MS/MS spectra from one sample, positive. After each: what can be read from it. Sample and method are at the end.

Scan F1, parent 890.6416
  87.0446[0.03]
  89.0602[0.21] C4H9O2+
  103.0757[0.09] C5H11O2+
  133.0860[0.13] C6H13O3+
  147.1017[0.02]
  177.1121[0.03]
  283.2628[1.00] C18H35O2+
  284.2662[0.20]
Which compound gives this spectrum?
[M+NH4]+ of C44H88O16; probably CCCCCCCCCCCCCCCC(=O)OCCOCCOCCOCCOCCOCCOCCOCCOCCOCCOCCOCCOCCOCCO or a near isomer. Confidence 0.73. tR 7.9 min.
Candidates for C44H88O16 [M+NH4]+, with the chance of each: CCCCCCCCCCCCCCCC(=O)OCCOCCOCCOCCOCCOCCOCCOCCOCCOCCOCCOCCOCCOCCO, p=73%; none of these, p=27%

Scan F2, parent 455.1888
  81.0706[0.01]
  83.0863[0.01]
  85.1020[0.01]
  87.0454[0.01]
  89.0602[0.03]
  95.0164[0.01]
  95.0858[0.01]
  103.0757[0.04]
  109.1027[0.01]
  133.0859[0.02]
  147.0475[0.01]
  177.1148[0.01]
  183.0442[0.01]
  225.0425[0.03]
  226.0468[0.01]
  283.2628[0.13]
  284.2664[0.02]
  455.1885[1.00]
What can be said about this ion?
Composition C20H32NaO10+; not identified further. Another ion of the same compound would help confirm this. tR 7.9 min.

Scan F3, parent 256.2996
  144.1746[0.13] C9H22N+
  145.1781[0.02]
  256.2996[1.00] precursor
What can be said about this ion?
Composition C17H38N+; not identified further. Likely class: Organonitrogen compounds. Confidence 1.00. tR 7.9 min.

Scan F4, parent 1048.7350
  81.0705[0.04]
  83.0861[0.03]
  87.0446[0.06] C4H7O2+
  89.0602[0.32] C4H9O2+
  95.0860[0.04] C7H11+
  97.1016[0.03]
  109.1015[0.02]
  133.0860[0.19] C6H13O3+
  177.1121[0.05] C8H17O4+
  309.2785[1.00] C20H37O2+
  310.2818[0.22]
  353.3046[0.03]
Best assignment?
Tentative composition C52H106NO19+. Confidence 0.69. tR 7.9 min.
Candidates for C52H102O19 [M+NH4]+, with the chance of each: CCCCCCCCC=CCCCCCCCC(=O)OCCOCCOCCOCCOCCOCCOCCOCCOCCOCCOCCOCCOCCOCCOCCOCCOCCO (in silico), p=19%; none of these, p=81%

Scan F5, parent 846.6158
  87.0445[0.03]
  89.0602[0.21] C4H9O2+
  103.0757[0.13] C5H11O2+
  133.0860[0.13] C6H13O3+
  147.1015[0.02]
  177.1120[0.04]
  283.2629[1.00] C18H35O2+
  284.2662[0.22]
Annotation?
[M+NH4]+ of C42H84O15; probably CCCCCCCCCCCCCCCC(=O)OCCOCCOCCOCCOCCOCCOCCOCCOCCOCCOCCOCCOCCO or a near isomer. Confidence 0.74. tR 7.9 min.
Candidates for C42H84O15 [M+NH4]+, with the chance of each: CCCCCCCCCCCCCCCC(=O)OCCOCCOCCOCCOCCOCCOCCOCCOCCOCCOCCOCCOCCO, p=74%; none of these, p=26%

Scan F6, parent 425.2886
  75.0448[0.02] C3H7O2+
  83.0869[0.01]
  85.1026[0.02]
  89.0602[0.02]
  95.0174[0.01]
  95.0870[0.01]
  98.9846[0.08]
  103.0757[0.15] C5H11O2+
  127.0155[0.05]
  133.0874[0.01]
  147.1035[0.02]
  155.0104[0.03]
  163.0626[0.01]
  167.0580[0.01]
  169.0372[0.01]
  181.0712[0.03] C6H13O6+
  183.0441[0.01]
  207.0899[0.02]
  225.0462[0.01]
  283.2629[0.03] C18H35O2+
  284.2706[0.01]
  425.2870[1.00] precursor
Best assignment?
[M+Na]+ of C22H42O6; probably Span 40, CCCCCCCCCCCCCCCC(=O)OCC(O)C1OCC(O)C1O or a near isomer. This scan alone may not settle the call. Confidence 0.71. tR 7.9 min.
Candidates for C22H42O6 [M+Na]+, with the chance of each: Span 40, CCCCCCCCCCCCCCCC(=O)OCC(O)C1OCC(O)C1O, p=30%; none of these, p=70%

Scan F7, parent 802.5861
  87.0445[0.02]
  89.0602[0.19] C4H9O2+
  103.0757[0.13] C5H11O2+
  133.0859[0.12] C6H13O3+
  147.1013[0.03]
  177.1120[0.03]
  283.2628[1.00] C18H35O2+
  284.2662[0.20]
Annotation?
[M+NH4]+ of C40H80O14; probably CCCCCCCCCCCCCCCC(=O)OCCOCCOCCOCCOCCOCCOCCOCCOCCOCCOCCOCCO or a near isomer. Confidence 0.72. tR 8.0 min.
Candidates for C40H80O14 [M+NH4]+, with the chance of each: CCCCCCCCCCCCCCCC(=O)OCCOCCOCCOCCOCCOCCOCCOCCOCCOCCOCCOCCO, p=72%; none of these, p=28%

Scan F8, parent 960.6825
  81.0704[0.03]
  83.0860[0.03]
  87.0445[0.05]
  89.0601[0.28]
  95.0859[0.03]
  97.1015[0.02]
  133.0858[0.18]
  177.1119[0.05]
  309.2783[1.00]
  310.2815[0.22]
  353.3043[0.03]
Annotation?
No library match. No formula scored well. Small ions: 133.0858 C6H13O3+, 89.0601 C4H9O2+. tR 8.0 min.

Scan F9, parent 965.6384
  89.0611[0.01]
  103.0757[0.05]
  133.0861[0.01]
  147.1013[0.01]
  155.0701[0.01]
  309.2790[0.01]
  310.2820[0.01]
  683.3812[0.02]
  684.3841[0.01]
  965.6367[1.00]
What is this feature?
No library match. No formula scored well. Small ions: 133.0861 C6H13O3+, 103.0757 C5H11O2+. tR 8.0 min.

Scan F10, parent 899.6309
  81.0704[0.03]
  83.0861[0.04]
  87.0445[0.05] C4H7O2+
  89.0602[0.27] C4H9O2+
  95.0859[0.04]
  97.1015[0.02]
  103.0757[0.12] C5H11O2+
  109.1014[0.02]
  133.0859[0.16] C6H13O3+
  147.1014[0.02]
  177.1119[0.03]
  309.2783[1.00] C20H37O2+
  310.2816[0.22]
  353.3049[0.02]
What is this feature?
Tentative composition C46H91O16+. Another ion of the same compound would help confirm this. Confidence 0.80. tR 8.0 min.

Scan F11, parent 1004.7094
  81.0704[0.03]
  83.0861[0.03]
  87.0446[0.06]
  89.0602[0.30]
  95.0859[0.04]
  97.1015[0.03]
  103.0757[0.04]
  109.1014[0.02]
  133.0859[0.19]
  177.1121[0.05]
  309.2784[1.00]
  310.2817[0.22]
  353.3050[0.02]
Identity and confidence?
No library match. No formula scored well. Small ions: 133.0859 C6H13O3+, 89.0602 C4H9O2+, 87.0446 C4H7O2+. tR 8.0 min.

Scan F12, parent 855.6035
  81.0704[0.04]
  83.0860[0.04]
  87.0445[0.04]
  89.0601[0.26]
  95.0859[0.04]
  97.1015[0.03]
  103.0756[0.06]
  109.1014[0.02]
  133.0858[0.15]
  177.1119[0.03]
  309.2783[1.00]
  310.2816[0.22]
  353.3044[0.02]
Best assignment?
Tentative composition C44H87O15+. tR 8.1 min.

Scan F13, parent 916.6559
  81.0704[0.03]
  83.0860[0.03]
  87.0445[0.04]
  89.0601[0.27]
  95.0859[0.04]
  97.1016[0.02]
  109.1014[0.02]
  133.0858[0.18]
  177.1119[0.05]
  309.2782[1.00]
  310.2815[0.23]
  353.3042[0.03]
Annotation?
Tentative composition C46H94NO16+. tR 8.1 min.

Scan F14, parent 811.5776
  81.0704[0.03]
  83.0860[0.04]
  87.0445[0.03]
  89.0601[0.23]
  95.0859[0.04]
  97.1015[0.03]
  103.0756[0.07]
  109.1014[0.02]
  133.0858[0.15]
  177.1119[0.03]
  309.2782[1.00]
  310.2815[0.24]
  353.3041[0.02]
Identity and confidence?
Composition C42H83O14+; not identified further. tR 8.1 min.

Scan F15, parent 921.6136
  87.0455[0.01]
  89.0602[0.02] C4H9O2+
  91.0587[0.01]
  95.0173[0.01]
  103.0756[0.12] C5H11O2+
  104.0802[0.01]
  133.0859[0.01] C6H13O3+
  147.0491[0.01]
  147.1014[0.02] C7H15O3+
  155.0703[0.01]
  225.0460[0.01]
  309.2838[0.01]
  639.3549[0.02]
  640.3727[0.01]
  921.6103[1.00] precursor
Identity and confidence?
[M+Na]+ of C46H90O16; a weak lead is CCCCCCCCC=CCCCCCCCC(=O)OCCOCCOCCOCCOCCOCCOCCOCCOCCOCCOCCOCCOCCOCCO or something close to it. Another ion of the same compound would help confirm this. Confidence 0.70. tR 8.1 min.

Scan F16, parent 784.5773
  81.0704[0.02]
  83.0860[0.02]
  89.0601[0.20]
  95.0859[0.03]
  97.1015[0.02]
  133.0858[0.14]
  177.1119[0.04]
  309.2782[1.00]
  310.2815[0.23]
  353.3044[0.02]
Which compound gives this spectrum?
Ion C40H82NO13+, likely [M+NH4]+ of C40H78O13; structure open. tR 8.1 min.

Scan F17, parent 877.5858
  89.0601[0.01] C4H9O2+
  103.0756[0.06] C5H11O2+
  133.0860[0.01] C6H13O3+
  147.0490[0.01]
  147.1013[0.01] C7H15O3+
  155.0721[0.01]
  595.3286[0.02]
  596.3331[0.01]
  877.5843[1.00] precursor
Identity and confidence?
Ion C44H86NaO15+, likely [M+Na]+ of C44H86O15; structure open. Another ion of the same compound would help confirm this. Confidence 0.86. tR 8.1 min.

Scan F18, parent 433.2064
  83.0496[0.07] C5H7O+
  111.0442[0.15] C6H7O2+
  113.0599[0.02]
  127.0754[0.04] C7H11O2+
  129.0547[0.04] C6H9O3+
  155.0701[1.00]
  156.0734[0.11]
  173.0807[0.21] C8H13O4+
  174.0840[0.02]
  217.1068[0.16] C10H17O5+
  261.1329[0.02]
  389.1800[0.08] C18H29O9+ (loss of C2H4O)
  433.2063[0.35] precursor
What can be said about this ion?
[M+H]+ of C20H32O10; best candidate, uncertain: 1,4,7,14,17,20-hexaoxacyclohexacosane-8,13,21,26-tetrone, O=C1CCCCC(=O)OCCOCCOC(=O)CCCCC(=O)OCCOCCO1. Confidence 0.67. tR 8.2 min.
Candidates for C20H32O10 [M+H]+, with the chance of each: 1,4,7,14,17,20-hexaoxacyclohexacosane-8,13,21,26-tetrone, O=C1CCCCC(=O)OCCOCCOC(=O)CCCCC(=O)OCCOCCO1, p=67%; none of these, p=33%

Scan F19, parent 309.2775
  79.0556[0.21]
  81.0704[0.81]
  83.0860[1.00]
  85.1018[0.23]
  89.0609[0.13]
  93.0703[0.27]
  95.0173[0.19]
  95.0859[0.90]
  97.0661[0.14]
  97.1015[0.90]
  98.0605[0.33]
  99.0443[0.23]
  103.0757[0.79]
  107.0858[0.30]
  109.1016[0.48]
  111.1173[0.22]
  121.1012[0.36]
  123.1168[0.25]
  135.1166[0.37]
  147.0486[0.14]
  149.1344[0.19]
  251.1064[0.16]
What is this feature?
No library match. No formula scored well. Small ions: 135.1166 C10H15+, 123.1168 C9H15+, 121.1012 C9H13+, 111.1173 C8H15+, 109.1016 C8H13+, 107.0858 C8H11+, 103.0757 C5H11O2+, 99.0443 C5H7O2+, 98.0605 C5H8NO+, 97.1015 C7H13+, 95.0859 C7H11+, 93.0703 C7H9+, 85.1018 C6H13+, 83.0860 C6H11+, 81.0704 C6H9+. tR 8.2 min.

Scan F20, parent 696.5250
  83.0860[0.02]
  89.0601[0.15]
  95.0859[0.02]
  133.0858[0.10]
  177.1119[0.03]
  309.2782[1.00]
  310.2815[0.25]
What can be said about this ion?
Composition C36H74NO11+; not identified further. tR 8.2 min.

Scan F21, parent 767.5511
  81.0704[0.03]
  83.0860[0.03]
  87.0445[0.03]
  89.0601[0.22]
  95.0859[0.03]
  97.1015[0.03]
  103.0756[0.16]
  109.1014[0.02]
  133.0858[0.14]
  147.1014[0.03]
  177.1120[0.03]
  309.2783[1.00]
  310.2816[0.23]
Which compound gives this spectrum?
Tentative composition C40H79O13+. tR 8.2 min.

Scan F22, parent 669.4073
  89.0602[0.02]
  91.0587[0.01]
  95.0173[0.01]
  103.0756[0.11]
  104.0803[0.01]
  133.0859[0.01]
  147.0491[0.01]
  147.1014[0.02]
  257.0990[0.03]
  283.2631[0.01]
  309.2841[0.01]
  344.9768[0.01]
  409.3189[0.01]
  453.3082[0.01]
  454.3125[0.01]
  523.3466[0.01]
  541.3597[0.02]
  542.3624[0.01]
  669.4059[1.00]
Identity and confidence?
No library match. No formula scored well. Small ions: 133.0859 C6H13O3+, 103.0756 C5H11O2+, 89.0602 C4H9O2+. tR 8.2 min.

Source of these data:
Organism: Homo sapiens
Mass spectrometer: Q Exactive
Preparation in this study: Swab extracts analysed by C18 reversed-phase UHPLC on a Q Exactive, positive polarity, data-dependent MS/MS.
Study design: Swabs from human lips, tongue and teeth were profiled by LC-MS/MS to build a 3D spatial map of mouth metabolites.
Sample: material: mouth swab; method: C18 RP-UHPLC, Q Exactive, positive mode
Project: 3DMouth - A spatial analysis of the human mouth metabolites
Tags: Human, Swab, Mouth, Teeth
